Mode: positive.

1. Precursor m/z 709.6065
DOMINANT [>33%] at m/z 366.2974 [C20H41NNaO3+]; 365.1363.
INTERMEDIATE [8-33%] at m/z 367.3016; 306.2758 [C18H37NNaO+].
MINOR [<8%] at m/z 366.1384; 368.3044; 284.2950; 115.0871; 467.2026.
Interpretation: A weak lead: Cer 20:0;O2, C20H41NO3, [2M+Na]+. Another ion of the same compound would help confirm this. tR 435 s.

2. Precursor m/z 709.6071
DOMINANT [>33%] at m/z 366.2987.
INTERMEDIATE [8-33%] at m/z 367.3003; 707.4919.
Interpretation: Likely the lipid Cer 20:0;O2 (C20H41NO3, [2M+Na]+). Another ion of the same compound would help confirm this. tR 468 s.

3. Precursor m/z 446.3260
DOMINANT [>33%] at m/z 428.3163 [C27H42NO3+ loss of H2O]; 382.2754 [C25H36NO2+ loss of C2H8O2].
INTERMEDIATE [8-33%] at m/z 429.3147; 383.2787; 446.3268 [C27H44NO4+ precursor]; 354.2819; 204.1371 [C13H18NO+]; 232.1687 [C15H22NO+]; 400.2856 [C25H38NO3+ loss of C2H6O].
MINOR [<8%] at m/z 286.2113; 123.0674; 299.1888; 135.0828; 149.0848; 430.3238; 345.2245; 304.1946; 215.1431 [C15H19O+].
Interpretation: Best ion formula, uncertain: C27H44NO4+. tR 520 s.

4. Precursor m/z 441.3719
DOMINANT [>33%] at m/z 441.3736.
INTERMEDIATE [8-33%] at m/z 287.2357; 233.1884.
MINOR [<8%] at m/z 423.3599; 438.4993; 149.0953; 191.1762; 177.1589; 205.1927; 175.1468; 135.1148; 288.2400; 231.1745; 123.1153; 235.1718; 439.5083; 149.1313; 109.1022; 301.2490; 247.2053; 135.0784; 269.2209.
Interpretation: C30H49O2+; most likely C30H48O2 as [M+H]+. No structure assigned. tR 567 s.

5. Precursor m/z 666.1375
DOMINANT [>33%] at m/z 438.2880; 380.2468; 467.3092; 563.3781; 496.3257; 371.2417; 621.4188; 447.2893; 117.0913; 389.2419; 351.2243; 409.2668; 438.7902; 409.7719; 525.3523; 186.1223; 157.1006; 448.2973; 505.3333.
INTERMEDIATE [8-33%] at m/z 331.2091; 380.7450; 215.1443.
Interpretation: By mass alone: 157.1006 C12H13+, 117.0913 C6H13O2+. tR 705 s.

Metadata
Source given for the study: food metagenome
Instrument: maXis
Study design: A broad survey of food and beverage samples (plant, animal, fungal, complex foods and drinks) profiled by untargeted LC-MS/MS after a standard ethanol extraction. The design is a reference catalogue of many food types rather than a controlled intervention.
Sample metadata: material: Yeast; food category: food_source_fungi; setting: solid material, frozen; extract: ethanol-water (19:1); method: C18 reverse phase UHPLC, ESI positive, Bruker maXis impact HD
Study: GFOP - Food - Beverage - Data set 1
